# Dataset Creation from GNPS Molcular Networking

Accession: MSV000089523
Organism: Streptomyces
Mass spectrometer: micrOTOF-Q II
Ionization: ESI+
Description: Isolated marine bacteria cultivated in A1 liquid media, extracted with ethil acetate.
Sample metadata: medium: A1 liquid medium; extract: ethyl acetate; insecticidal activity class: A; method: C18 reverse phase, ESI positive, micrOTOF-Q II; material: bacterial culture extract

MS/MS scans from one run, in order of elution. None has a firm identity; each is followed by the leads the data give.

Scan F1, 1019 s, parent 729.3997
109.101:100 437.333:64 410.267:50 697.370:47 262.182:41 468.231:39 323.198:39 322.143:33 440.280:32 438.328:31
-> Neutral losses: CH4O to 697.370. Formula: undetermined. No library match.

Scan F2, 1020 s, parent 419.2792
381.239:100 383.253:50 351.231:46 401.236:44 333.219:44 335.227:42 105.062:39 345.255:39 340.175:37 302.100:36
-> Neutral losses: 2 H2O to 383.253. Formula: undetermined. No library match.

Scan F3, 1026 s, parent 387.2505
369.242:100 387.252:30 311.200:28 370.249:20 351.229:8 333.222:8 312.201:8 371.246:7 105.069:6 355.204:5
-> Tentative composition C24H35O4+. This spectrum alone may not be enough to confirm it.
Ranked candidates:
- 12alpha-hydroxy-3-oxochola-4,6-dien-24-oate, CC(CCC(=O)O)C1CCC2C3C=CC4=CC(=O)CCC4(C)C3CC(O)C12C as [M+H]+: 0.12
- 3alpha,12alpha-Dihydroxy-6-oxo-5beta-chol-7-en-24-oic Acid, CC(CCC(=O)O)C1CCC2C3=CC(=O)C4CC(O)CCC4(C)C3CC(O)C21C as [M+H-H2O]+: 0.04
- not listed: 0.84
Peak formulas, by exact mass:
- m/z 105.069 C8H9+
- m/z 311.200 C21H27O2+
- m/z 333.222 C24H29O+
- m/z 351.229 C24H31O2+
- m/z 369.242 C24H33O3+
- m/z 387.252 C24H35O4+ precursor

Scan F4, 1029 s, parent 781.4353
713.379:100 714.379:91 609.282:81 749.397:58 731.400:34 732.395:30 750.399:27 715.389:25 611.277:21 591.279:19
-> Neutral losses: CH4O to 749.397. Formula: undetermined. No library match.

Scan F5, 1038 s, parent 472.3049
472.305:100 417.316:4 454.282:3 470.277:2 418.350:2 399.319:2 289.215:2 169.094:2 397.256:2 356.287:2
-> Ion formula C26H43NNaO5+; adduct and structure open. Another ion of the same compound would help confirm this.

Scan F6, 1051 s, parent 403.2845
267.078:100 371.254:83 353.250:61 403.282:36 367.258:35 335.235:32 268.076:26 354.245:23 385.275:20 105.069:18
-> Tentative composition C25H39O4+. Another ion of the same compound would help confirm this.
Peak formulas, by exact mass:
- m/z 105.069 C8H9+
- m/z 335.235 C24H31O+
- m/z 353.250 C24H33O2+
- m/z 367.258 C25H35O2+
- m/z 371.254 C24H35O3+
- m/z 385.275 C25H37O3+
- m/z 403.282 C25H39O4+ precursor

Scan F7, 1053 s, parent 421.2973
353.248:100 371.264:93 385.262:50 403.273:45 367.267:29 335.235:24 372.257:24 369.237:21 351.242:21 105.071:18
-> Tentative composition C25H41O5+. Much of the strong signal is not assigned to this ion.

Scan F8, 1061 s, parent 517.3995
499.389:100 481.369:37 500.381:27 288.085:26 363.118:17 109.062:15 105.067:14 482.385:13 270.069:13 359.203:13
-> Tentative formulas, best first: C26H53N4O6+ 0.12; C29H54N2NaO4+ 0.11. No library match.

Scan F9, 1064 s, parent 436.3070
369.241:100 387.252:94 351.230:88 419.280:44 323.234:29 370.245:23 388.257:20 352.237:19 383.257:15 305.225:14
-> Ion C25H42NO5+, likely [M+NH4]+ of C25H38O5; structure open.
Ranked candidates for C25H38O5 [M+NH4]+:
- COC(=O)CCC(C)C1CCC2C3C(=O)CC4CC(O)CCC4(C)C3CC(=O)C12C (in silico): 0.14
- COC(=O)CCC(C)C1CCC2C3CCC4CC(O)CCC4(C)C34OC4C(=O)C12C: 0.03
- not listed: 0.83
Peak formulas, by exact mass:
- m/z 305.225 C23H29+
- m/z 323.234 C23H31O+
- m/z 351.230 C24H31O2+
- m/z 369.241 C24H33O3+
- m/z 383.257 C25H35O3+
- m/z 387.252 C24H35O4+
- m/z 419.280 C25H39O5+

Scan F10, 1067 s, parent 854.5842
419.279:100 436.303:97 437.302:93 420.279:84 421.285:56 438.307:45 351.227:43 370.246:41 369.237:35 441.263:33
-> Ion C50H80NO10+, likely [2M+NH4]+ of C25H38O5; structure open. Class: Steroids and steroid derivatives. Another ion of the same compound would help confirm this.
Peak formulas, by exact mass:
- m/z 351.227 C24H31O2+
- m/z 369.237 C24H33O3+
- m/z 370.246 C16H36NO8+
- m/z 419.279 C25H39O5+
- m/z 421.285 C32H37+
- m/z 436.303 C25H42NO5+
- m/z 437.302 C29H41O3+

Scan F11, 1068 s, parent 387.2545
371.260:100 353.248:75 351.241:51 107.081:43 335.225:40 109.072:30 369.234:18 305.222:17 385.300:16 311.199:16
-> Tentative composition C24H35O4+.

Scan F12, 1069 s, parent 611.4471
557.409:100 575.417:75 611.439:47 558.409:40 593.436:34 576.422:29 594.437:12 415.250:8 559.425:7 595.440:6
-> Ion C37H59N2O5+, likely [M+H]+ of C37H58N2O5; structure open.
Ranked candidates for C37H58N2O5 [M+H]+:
- CC(CCC(=O)NCCCCCNC(=O)Cc1ccccc1)C1CCC2C3C(O)CC4CC(O)CCC4(C)C3CC(O)C12C (in silico): 0.15
- Cc1ccc(C(=O)NCCCCCNC(=O)CCC(C)C2CCC3C4C(O)CC5CC(O)CCC5(C)C4CC(O)C23C)cc1 (in silico): 0.05
- not listed: 0.80
Peak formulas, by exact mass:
- m/z 415.250 C25H35O5+
- m/z 557.409 C37H53N2O2+
- m/z 558.409 C34H56NO5+
- m/z 575.417 C37H55N2O3+
- m/z 611.439 C37H59N2O5+ precursor

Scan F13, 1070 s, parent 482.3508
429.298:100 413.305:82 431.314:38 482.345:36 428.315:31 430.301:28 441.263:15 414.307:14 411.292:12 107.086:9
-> Ion formula C27H48NO6+; adduct and structure open.

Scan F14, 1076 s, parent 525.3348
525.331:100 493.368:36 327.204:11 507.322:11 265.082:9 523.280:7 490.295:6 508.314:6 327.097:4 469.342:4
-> Neutral losses: H2O to 507.322, H2O + NH3 to 490.295. Formula: undetermined. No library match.

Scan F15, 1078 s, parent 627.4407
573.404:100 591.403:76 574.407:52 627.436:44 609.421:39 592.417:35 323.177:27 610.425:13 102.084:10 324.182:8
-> Tentative composition C37H59N2O6+.
Peak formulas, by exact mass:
- m/z 573.404 C37H53N2O3+
- m/z 574.407 C34H56NO6+
- m/z 609.421 C37H57N2O5+
- m/z 627.436 C37H59N2O6+ precursor

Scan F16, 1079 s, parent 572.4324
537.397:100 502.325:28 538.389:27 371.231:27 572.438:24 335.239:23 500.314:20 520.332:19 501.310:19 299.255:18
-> Tentative composition C35H58NO5+. Much of the strong signal is not assigned to this ion.

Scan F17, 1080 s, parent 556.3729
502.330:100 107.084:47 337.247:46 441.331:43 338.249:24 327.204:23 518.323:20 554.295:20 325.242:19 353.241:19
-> Tentative formulas, best first: C32H50N3O5+ 0.24. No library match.

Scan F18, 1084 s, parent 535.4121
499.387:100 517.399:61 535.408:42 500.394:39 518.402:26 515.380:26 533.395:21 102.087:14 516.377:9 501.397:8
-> Ion C31H55N2O5+, likely [M+H]+ of C31H54N2O5; structure open.
Ranked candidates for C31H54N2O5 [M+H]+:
- CC(=O)N(O)CCCCCNC(=O)CCC(C)C1CCC2C3C(O)CC4CC(O)CCC4(C)C3CCC12C (in silico): 0.06
- CC(=O)N(O)CCCCCNC(=O)CCC(C)C1CCC2C3CCC4CC(O)CCC4(C)C3CC(O)C12C (in silico): 0.05
- not listed: 0.89
Peak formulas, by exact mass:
- m/z 499.387 C31H51N2O3+
- m/z 517.399 C31H53N2O4+
- m/z 535.408 C31H55N2O5+ precursor

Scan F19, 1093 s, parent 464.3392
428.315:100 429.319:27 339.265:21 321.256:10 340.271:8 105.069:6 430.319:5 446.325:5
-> [M+H]+ of C27H45NO5; probably CC(CCC(=O)NCCC(=O)O)C1CCC2C3CCC4CC(O)CCC4(C)C3CC(O)C12C or a near isomer.
Peak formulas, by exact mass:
- m/z 105.069 C8H9+
- m/z 321.256 C24H33+
- m/z 339.265 C24H35O+
- m/z 428.315 C27H42NO3+
- m/z 446.325 C27H44NO4+

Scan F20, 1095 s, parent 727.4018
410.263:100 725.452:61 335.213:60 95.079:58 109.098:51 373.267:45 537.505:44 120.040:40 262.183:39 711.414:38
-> Formula: undetermined. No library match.

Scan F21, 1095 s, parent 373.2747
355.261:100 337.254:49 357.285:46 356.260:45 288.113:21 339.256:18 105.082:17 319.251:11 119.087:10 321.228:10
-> Ion formula C24H37O3+; adduct and structure open.

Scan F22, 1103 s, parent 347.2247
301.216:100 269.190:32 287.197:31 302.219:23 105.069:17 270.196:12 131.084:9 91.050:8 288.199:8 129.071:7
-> Tentative composition C21H31O4+.
Peak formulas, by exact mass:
- m/z 105.069 C8H9+
- m/z 129.071 C10H9+
- m/z 131.084 C10H11+
- m/z 269.190 C19H25O+
- m/z 287.197 C19H27O2+
- m/z 301.216 C20H29O2+

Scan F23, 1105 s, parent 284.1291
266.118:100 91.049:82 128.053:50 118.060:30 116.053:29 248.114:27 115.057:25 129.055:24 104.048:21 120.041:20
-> Tentative composition C17H18NO3+. Much of the strong signal is not assigned to this ion.

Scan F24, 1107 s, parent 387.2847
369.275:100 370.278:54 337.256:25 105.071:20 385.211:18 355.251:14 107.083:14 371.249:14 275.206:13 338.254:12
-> Tentative formulas, best first: C20H39N2O5+ 0.57. If right, neutral C20H38N2O5, [M+H]+. Assuming C20H39N2O5+: fragments: 371.249 C19H35N2O5+, 369.275 C20H37N2O4+, 107.083 C8H11+, 105.071 C8H9+. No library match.

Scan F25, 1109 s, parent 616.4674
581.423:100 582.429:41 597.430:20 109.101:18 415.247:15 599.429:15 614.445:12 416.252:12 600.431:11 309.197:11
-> Neutral losses: H2O + NH3 to 581.423. By mass alone: 109.101 C8H13+. Formula: undetermined. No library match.

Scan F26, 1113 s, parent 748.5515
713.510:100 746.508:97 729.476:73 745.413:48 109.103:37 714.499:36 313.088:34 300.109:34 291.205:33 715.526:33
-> Neutral losses: H2O + NH3 to 713.510. Formula: undetermined. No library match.

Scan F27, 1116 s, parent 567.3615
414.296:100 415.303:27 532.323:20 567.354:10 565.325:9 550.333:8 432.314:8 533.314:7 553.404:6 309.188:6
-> Neutral losses: H2O + NH3 to 532.323. Tentative formulas, best first: C25H51N4O10+ 0.21; C29H51N4O5S+ 0.16. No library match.

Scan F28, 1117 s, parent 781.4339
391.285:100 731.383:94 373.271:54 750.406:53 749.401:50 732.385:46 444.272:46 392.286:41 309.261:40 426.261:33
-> Neutral losses: CH4O to 749.401. Formula: undetermined. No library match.

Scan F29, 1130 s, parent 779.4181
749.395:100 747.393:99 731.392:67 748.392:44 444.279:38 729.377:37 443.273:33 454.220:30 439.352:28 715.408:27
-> Neutral losses: CH2O to 749.395. Formula: undetermined. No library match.

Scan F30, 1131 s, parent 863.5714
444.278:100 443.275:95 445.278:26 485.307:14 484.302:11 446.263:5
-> Tentative composition C50H80NaO10+.

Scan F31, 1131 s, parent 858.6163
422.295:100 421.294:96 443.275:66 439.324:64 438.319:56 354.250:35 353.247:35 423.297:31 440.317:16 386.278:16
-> [2M+NH4]+ of C25H40O5; a weak lead is COC(=O)CCC(C)C1CCC2C3C(O)CC4CC(O)CCC4(C)C3CC(=O)C12C or something close to it. Class: Steroids and steroid derivatives. Another ion of the same compound would help confirm this.
Peak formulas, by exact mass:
- m/z 353.247 C24H33O2+
- m/z 354.250 C16H36NO7+
- m/z 421.294 C25H41O5+
- m/z 438.319 C25H44NO5+
- m/z 439.324 C22H47O8+

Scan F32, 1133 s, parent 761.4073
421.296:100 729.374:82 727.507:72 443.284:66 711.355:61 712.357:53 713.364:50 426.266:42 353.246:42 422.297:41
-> Neutral losses: CH4O to 729.374. Formula: undetermined. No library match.

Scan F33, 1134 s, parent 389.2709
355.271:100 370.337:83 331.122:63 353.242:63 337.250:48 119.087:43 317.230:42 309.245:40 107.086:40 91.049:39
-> Tentative composition C24H37O4+. Much of the strong signal is not assigned to this ion.

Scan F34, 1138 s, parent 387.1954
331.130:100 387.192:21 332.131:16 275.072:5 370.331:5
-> Neutral losses: C4H8 to 331.130. Tentative formulas, best first: C26H27O3+ 0.24. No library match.
